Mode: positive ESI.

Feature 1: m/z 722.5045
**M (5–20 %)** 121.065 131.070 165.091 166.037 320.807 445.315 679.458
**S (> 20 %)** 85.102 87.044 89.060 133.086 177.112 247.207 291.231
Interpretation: Tentatively CCCCCCCCCc1ccc(OCCOCCOCCOCCOCCOCCOCCOCCOCCOCCOCCO)cc1 or a related isomer (C37H68O12, [M+NH4]+). Likely class: Phenol ethers. Confidence 0.52. Observed at 322 s.
Fragment ions: 85.102 C6H13+; 87.044 C4H7O2+; 89.060 C4H9O2+; 121.065 C8H9O+; 131.070 C6H11O3+; 133.086 C6H13O3+; 165.091 C10H13O2+; 177.112 C8H17O4+; 445.315 C24H45O7+
Possible structures for C37H68O12 [M+NH4]+ (probability): CCCCCCCCCc1ccc(OCCOCCOCCOCCOCCOCCOCCOCCOCCOCCOCCO)cc1 0.37; CCCCCCC(C)(C)c1ccc(OCCOCCOCCOCCOCCOCCOCCOCCOCCOCCOCCO)cc1 0.11; CCC(C)CCC(CC)c1ccc(OCCOCCOCCOCCOCCOCCOCCOCCOCCOCCOCCO)cc1 0.06; not listed 0.46

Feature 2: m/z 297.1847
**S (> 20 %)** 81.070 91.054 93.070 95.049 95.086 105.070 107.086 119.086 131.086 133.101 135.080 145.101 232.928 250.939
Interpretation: Ion formula C20H25O2+; adduct and structure open. Confidence 0.93. Observed at 327 s.
Fragment ions: 81.070 C6H9+; 91.054 C7H7+; 93.070 C7H9+; 95.049 C6H7O+; 95.086 C7H11+; 105.070 C8H9+ loss of C12H16O2; 107.086 C8H11+ loss of C12H14O2; 119.086 C9H11+ loss of C11H14O2; 131.086 C10H11+ loss of C10H14O2; 133.101 C10H13+ loss of C10H12O2; 135.080 C9H11O+ loss of C11H14O; 145.101 C11H13+ loss of C9H12O2

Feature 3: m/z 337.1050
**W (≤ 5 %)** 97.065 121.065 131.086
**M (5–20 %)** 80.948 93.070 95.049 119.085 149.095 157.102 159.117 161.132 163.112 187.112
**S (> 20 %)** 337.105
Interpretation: Tentative composition C18H18NaO5+. This spectrum alone may not be enough to confirm it. Confidence 0.74. Observed at 340 s.
Fragment ions: 93.070 C7H9+; 95.049 C6H7O+; 97.065 C6H9O+; 119.085 C9H11+; 121.065 C8H9O+; 131.086 C10H11+; 149.095 C10H13O+ loss of C8H5NaO4; 157.102 C12H13+ loss of C6H5NaO5; 159.117 C12H15+ loss of C6H3NaO5; 163.112 C11H15O+ loss of C7H3NaO4; 187.112 C13H15O+ loss of C5H3NaO4; 337.105 precursor

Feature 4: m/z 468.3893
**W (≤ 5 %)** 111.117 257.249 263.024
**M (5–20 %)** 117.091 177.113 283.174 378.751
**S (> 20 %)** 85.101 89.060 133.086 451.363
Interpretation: Ion C24H54NO7+, likely [M+NH4]+ of C24H50O7; structure open. Likely class: Organooxygen compounds. Confidence 0.81. Observed at 347 s.
Fragment ions: 85.101 C6H13+; 117.091 C6H13O2+; 451.363 C24H51O7+ loss of NH3
Possible structures for C24H50O7 [M+NH4]+ (probability): Hexaethylene glycol monododecyl ether, CCCCCCCCCCCCOCCOCCOCCOCCOCCOCCO 0.38; CCCCCCCCCCC(C)OCCOCCOCCOCCOCCOCCO (in silico) 0.05; not listed 0.57

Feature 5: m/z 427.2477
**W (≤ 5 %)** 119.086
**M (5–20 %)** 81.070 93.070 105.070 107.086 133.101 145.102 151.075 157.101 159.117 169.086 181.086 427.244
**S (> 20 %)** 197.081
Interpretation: Tentative composition C24H36NaO5+. A better scan would help confirm this. Confidence 0.84. Observed at 397 s.
Fragment ions: 81.070 C6H9+; 93.070 C7H9+; 105.070 C8H9+; 107.086 C8H11+; 119.086 C9H11+; 133.101 C10H13+; 145.102 C11H13+; 151.075 C9H11O2+; 157.101 C12H13+; 159.117 C12H15+; 169.086 C9H13O3+; 181.086 C10H13O3+; 197.081 C10H13O4+; 427.244 precursor

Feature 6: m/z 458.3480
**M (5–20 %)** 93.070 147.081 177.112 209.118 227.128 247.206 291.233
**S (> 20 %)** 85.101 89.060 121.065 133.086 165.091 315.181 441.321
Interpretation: Tentatively CCCCCCCCCc1ccc(OCCOCCOCCOCCOCCO)cc1 or a related isomer (C25H44O6, [M+NH4]+). Confidence 0.51. Observed at 336 s.
Fragment ions: 85.101 C6H13+; 93.070 C7H9+; 121.065 C8H9O+; 147.081 C10H11O+; 165.091 C10H13O2+; 209.118 C12H17O3+; 227.128 C12H19O4+; 247.206 C17H27O+; 315.181 C16H27O6+ loss of C9H21N; 441.321 C25H45O6+ loss of NH3
Possible structures for C25H44O6 [M+NH4]+ (probability): CCCCCCC(C)(C)c1ccc(OCCOCCOCCOCCOCCO)cc1 0.28; CCCCCCCCCc1ccc(OCCOCCOCCOCCOCCO)cc1 0.14; not listed 0.58

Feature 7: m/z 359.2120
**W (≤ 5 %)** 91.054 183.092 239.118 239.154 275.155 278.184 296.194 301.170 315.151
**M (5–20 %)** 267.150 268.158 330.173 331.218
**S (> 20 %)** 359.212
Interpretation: Ion C24H27N2O+, likely [M+H]+ of C24H26N2O; structure open. Confidence 0.89. Observed at 330 s.
Fragment ions: 91.054 C7H7+; 183.092 C12H11N2+ loss of C12H16O; 239.118 C15H15N2O+ loss of C9H12; 239.154 C16H19N2+ loss of C8H8O; 267.150 C17H19N2O+ loss of C7H8; 268.158 C17H20N2O+•; 275.155 C19H19N2+ loss of C5H8O; 301.170 C21H21N2+ loss of C3H6O; 330.173 C22H22N2O+•; 331.218 C23H27N2+ loss of CO; 359.212 precursor

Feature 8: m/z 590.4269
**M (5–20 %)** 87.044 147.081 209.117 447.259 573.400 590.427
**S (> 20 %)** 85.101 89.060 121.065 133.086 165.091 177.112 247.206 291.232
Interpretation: Tentatively CCCCCCCCCc1ccc(OCCOCCOCCOCCOCCOCCOCCOCCO)cc1 or a related isomer (C31H56O9, [M+NH4]+). Likely class: Phenol ethers. Confidence 0.52. Observed at 328 s.
Fragment ions: 85.101 C6H13+; 87.044 C4H7O2+; 121.065 C8H9O+; 147.081 C10H11O+; 165.091 C10H13O2+; 209.117 C12H17O3+; 247.206 C17H27O+; 291.232 C19H31O2+; 447.259 C22H39O9+ loss of C9H21N; 573.400 C31H57O9+ loss of NH3; 590.427 precursor
Possible structures for C31H56O9 [M+NH4]+ (probability): CCCCCCCCCc1ccc(OCCOCCOCCOCCOCCOCCOCCOCCO)cc1 0.30; CCCCCCC(C)(C)c1ccc(OCCOCCOCCOCCOCCOCCOCCOCCO)cc1 0.20; not listed 0.50

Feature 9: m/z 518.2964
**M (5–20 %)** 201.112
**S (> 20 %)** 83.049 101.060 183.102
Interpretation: Tentative composition C25H44NO10+. Confidence 0.66. Observed at 354 s.
Fragment ions: 83.049 C5H7O+; 101.060 C5H9O2+; 183.102 C10H15O3+; 201.112 C10H17O4+

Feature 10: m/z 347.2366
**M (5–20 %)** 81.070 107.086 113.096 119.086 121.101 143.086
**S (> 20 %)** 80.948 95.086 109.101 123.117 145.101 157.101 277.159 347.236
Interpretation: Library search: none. Formula: undetermined. By mass alone: 157.101 C12H13+, 145.101 C11H13+, 143.086 C11H11+, 123.117 C9H15+, 119.086 C9H11+, 113.096 C7H13O+, 109.101 C8H13+, 107.086 C8H11+, 95.086 C7H11+, 81.070 C6H9+. Observed at 387 s.

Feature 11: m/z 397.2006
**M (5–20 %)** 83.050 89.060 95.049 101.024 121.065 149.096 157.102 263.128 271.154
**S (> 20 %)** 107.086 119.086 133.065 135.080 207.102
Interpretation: Tentative composition C24H29O5+. Confidence 0.58. Observed at 333 s.
Fragment ions: 83.050 C5H7O+; 95.049 C6H7O+; 101.024 C4H5O3+; 107.086 C8H11+; 119.086 C9H11+; 121.065 C8H9O+; 133.065 C9H9O+; 135.080 C9H11O+; 149.096 C10H13O+; 157.102 C12H13+; 207.102 C12H15O3+ loss of C12H14O2; 263.128 C15H19O4+ loss of C9H10O; 271.154 C14H23O5+ loss of C10H6
Possible structures for C24H30O6 [M+H-H2O]+ (probability): Dimethyldibenzylidene sorbitol, Cc1ccc(C2OC3COC(c4ccc(C)c(C)c4)OC3C(C(O)CO)O2)cc1C 0.10; Cc1cc(C)cc(C2OC3COC(c4cc(C)cc(C)c4)OC3C(C(O)CO)O2)c1 0.03; not listed 0.87

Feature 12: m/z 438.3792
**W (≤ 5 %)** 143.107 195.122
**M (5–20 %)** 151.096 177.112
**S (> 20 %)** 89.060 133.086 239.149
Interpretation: Ion C23H52NO6+, likely [M+NH4]+ of C23H48O6; structure open. Likely class: Organooxygen compounds. Confidence 0.89. Observed at 370 s.
Fragment ions: 151.096 C6H15O4+; 195.122 C8H19O5+; 239.149 C10H23O6+ loss of C13H29N
Possible structures for C23H48O6 [M+NH4]+ (probability): 2-[2-[2-[2-(2-tridecoxyethoxy)ethoxy]ethoxy]ethoxy]ethanol, CCCCCCCCCCCCCOCCOCCOCCOCCOCCO 0.20; CCCCCCCCCCCC(C)OCCOCCOCCOCCOCCO (in silico) 0.11; not listed 0.69

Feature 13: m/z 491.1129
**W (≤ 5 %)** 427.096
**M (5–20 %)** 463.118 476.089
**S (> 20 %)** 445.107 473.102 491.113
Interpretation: Ion C30H19O7+, likely [M+H]+ of C30H18O7; structure open. Confidence 0.84. Observed at 372 s.
Fragment ions: 427.096 C29H15O4+ loss of CH2O2 + H2O; 445.107 C29H17O5+ loss of CH2O2; 463.118 C29H19O6+ loss of CO; 473.102 C30H17O6+ loss of H2O; 491.113 precursor

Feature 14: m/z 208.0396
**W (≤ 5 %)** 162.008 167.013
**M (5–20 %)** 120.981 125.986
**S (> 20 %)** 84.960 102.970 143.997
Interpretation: Likely calcium adduct ion: CaC7H10N3O2+. Confidence 0.80. Observed at 320 s.

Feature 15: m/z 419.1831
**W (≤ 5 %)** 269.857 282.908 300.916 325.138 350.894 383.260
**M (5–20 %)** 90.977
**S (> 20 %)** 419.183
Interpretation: Ion formula C24H28NaO5+; adduct and structure open. This ion alone may not settle the call. Observed at 329 s.

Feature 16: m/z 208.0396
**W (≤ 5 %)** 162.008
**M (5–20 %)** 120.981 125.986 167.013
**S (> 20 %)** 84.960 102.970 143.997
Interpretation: Likely calcium adduct ion: CaC7H10N3O2+. Confidence 0.80. Observed at 355 s.

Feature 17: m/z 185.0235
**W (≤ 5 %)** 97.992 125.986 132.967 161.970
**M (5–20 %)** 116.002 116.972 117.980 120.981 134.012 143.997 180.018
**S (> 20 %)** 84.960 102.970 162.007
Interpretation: Likely calcium adduct ion: CaC5H9N2O3+. Confidence 0.93. Observed at 333 s.

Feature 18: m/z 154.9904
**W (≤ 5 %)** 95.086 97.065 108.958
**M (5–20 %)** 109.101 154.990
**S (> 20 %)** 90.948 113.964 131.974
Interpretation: Likely iron adduct ion: FeC4H7N2O+. Confidence 0.92. Observed at 339 s.

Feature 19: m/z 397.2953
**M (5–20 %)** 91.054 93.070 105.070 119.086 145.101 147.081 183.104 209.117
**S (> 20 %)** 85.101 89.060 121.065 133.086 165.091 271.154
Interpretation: Tentatively nonoxynol 4, CCCCCCCCCc1ccc(OCCOCCOCCOCCO)cc1 or a related isomer (C23H40O5, [M+H]+). Confidence 0.51. Observed at 336 s.
Fragment ions: 85.101 C6H13+; 91.054 C7H7+; 93.070 C7H9+; 105.070 C8H9+; 119.086 C9H11+; 121.065 C8H9O+; 145.101 C11H13+; 147.081 C10H11O+; 165.091 C10H13O2+; 209.117 C12H17O3+ loss of C11H24O2; 271.154 C14H23O5+ loss of C9H18
Possible structures for C23H40O5 [M+H]+ (probability): CCCCCCC(C)(C)c1ccc(OCCOCCOCCOCCO)cc1 0.25; nonoxynol 4, CCCCCCCCCc1ccc(OCCOCCOCCOCCO)cc1 0.19; not listed 0.56

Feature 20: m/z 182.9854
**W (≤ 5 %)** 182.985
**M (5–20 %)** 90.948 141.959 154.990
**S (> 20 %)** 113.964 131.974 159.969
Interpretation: Reads as inorganic or metal-containing ion. Confidence 0.80. Observed at 380 s.

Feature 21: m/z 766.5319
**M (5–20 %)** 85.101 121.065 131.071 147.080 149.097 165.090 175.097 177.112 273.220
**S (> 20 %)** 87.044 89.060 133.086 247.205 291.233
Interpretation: Tentatively CCCCCCCCCc1ccc(OCCOCCOCCOCCOCCOCCOCCOCCOCCOCCOCCOCCO)cc1 or a related isomer (C39H72O13, [M+NH4]+). Confidence 0.52. Observed at 322 s.
Fragment ions: 85.101 C6H13+; 87.044 C4H7O2+; 89.060 C4H9O2+; 121.065 C8H9O+; 131.071 C6H11O3+; 133.086 C6H13O3+; 147.080 C10H11O+; 149.097 C10H13O+; 165.090 C10H13O2+; 175.097 C8H15O4+; 177.112 C8H17O4+; 247.205 C17H27O+; 291.233 C19H31O2+
Possible structures for C39H72O13 [M+NH4]+ (probability): CCCCCCCCCc1ccc(OCCOCCOCCOCCOCCOCCOCCOCCOCCOCCOCCOCCO)cc1 0.33; CCCCCCC(C)(C)c1ccc(OCCOCCOCCOCCOCCOCCOCCOCCOCCOCCOCCOCCO)cc1 0.04; not listed 0.63

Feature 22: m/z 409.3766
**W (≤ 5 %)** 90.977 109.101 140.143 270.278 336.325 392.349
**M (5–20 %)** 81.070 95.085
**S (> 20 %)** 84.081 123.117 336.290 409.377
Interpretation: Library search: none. Formula: undetermined. By mass alone: 123.117 C9H15+, 95.085 C7H11+, 84.081 C5H10N+, 81.070 C6H9+. Commonly read as 84.081 (lysine or pipecolate immonium), though other structures fit. Observed at 349 s.

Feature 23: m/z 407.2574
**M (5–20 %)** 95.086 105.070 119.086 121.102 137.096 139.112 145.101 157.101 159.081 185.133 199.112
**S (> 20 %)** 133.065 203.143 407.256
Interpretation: Ion C27H35O3+, likely [M+H]+ of C27H34O3; structure open. Confidence 0.74. Observed at 382 s.
Fragment ions: 95.086 C7H11+; 105.070 C8H9+; 119.086 C9H11+; 133.065 C9H9O+; 137.096 C9H13O+; 139.112 C9H15O+; 145.101 C11H13+; 157.101 C12H13+; 159.081 C11H11O+; 185.133 C14H17+; 199.112 C14H15O+; 203.143 C14H19O+; 407.256 precursor
Possible structures for C27H34O3 [M+H]+ (probability): CC(C=CC=C(C)C=CC1=C(C)C(=O)CCC1(C)C)=CC=CC=C(C)C=CC(=O)O (in silico) 0.11; not listed 0.89

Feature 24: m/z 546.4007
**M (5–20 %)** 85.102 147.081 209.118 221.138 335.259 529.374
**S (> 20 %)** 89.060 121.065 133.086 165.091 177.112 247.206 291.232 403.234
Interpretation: Tentatively CCCCCCCCCc1ccc(OCCOCCOCCOCCOCCOCCOCCO)cc1 or a related isomer (C29H52O8, [M+NH4]+). Confidence 0.52. Observed at 334 s.
Fragment ions: 85.102 C6H13+; 121.065 C8H9O+; 147.081 C10H11O+; 165.091 C10H13O2+; 209.118 C12H17O3+; 247.206 C17H27O+; 291.232 C19H31O2+; 403.234 C20H35O8+ loss of C9H21N; 529.374 C29H53O8+ loss of NH3
Possible structures for C29H52O8 [M+NH4]+ (probability): CCCCCCCCCc1ccc(OCCOCCOCCOCCOCCOCCOCCO)cc1 0.22; CCCCCCC(C)(C)c1ccc(OCCOCCOCCOCCOCCOCCOCCO)cc1 0.18; not listed 0.60

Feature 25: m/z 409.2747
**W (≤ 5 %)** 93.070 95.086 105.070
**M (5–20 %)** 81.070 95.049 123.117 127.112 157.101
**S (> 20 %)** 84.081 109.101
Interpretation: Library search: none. Formula: undetermined. By mass alone: 157.101 C12H13+, 127.112 C8H15O+, 123.117 C9H15+, 109.101 C8H13+, 95.049 C6H7O+, 84.081 C5H10N+, 81.070 C6H9+. Commonly read as 84.081 (lysine or pipecolate immonium), though other structures fit. Observed at 352 s.

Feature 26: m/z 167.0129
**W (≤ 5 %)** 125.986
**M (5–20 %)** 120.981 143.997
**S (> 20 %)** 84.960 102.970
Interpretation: Reads as inorganic or metal-containing ion. Confidence 0.80. Observed at 389 s.

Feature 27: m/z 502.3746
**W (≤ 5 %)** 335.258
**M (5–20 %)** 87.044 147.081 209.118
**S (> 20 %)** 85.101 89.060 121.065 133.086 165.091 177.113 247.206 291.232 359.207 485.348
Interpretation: Tentatively CCCCCCCCCc1ccc(OCCOCCOCCOCCOCCOCCO)cc1 or a related isomer (C27H48O7, [M+NH4]+). Likely class: Benzene and substituted derivatives. Confidence 0.51. Observed at 332 s.
Fragment ions: 85.101 C6H13+; 87.044 C4H7O2+; 121.065 C8H9O+; 147.081 C10H11O+; 165.091 C10H13O2+; 209.118 C12H17O3+; 247.206 C17H27O+; 359.207 C18H31O7+ loss of C9H21N; 485.348 C27H49O7+ loss of NH3
Possible structures for C27H48O7 [M+NH4]+ (probability): CCCCCCC(C)(C)c1ccc(OCCOCCOCCOCCOCCOCCO)cc1 0.21; CCCCCCCCCc1ccc(OCCOCCOCCOCCOCCOCCO)cc1 0.14; not listed 0.65

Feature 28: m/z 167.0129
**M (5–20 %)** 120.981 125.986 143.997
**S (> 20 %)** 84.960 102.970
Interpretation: Reads as inorganic or metal-containing ion. Confidence 0.80. Observed at 343 s.

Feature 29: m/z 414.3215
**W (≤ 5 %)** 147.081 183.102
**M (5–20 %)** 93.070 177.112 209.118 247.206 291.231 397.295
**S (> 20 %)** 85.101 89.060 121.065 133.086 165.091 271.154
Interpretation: Ion C23H44NO5+, likely [M+NH4]+ of C23H40O5; structure open. Confidence 1.00. Observed at 334 s.
Fragment ions: 85.101 C6H13+; 93.070 C7H9+; 121.065 C8H9O+; 147.081 C10H11O+; 165.091 C10H13O2+; 209.118 C12H17O3+; 271.154 C14H23O5+ loss of C9H21N; 397.295 C23H41O5+ loss of NH3
Possible structures for C23H40O5 [M+NH4]+ (probability): CCCCCCC(C)(C)c1ccc(OCCOCCOCCOCCO)cc1 0.30; not listed 0.70

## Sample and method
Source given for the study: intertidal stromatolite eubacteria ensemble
Acquired on: Q Exactive
Preparation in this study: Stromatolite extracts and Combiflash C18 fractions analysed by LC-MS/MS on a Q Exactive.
Sample: setting: intertidal pool
Dataset: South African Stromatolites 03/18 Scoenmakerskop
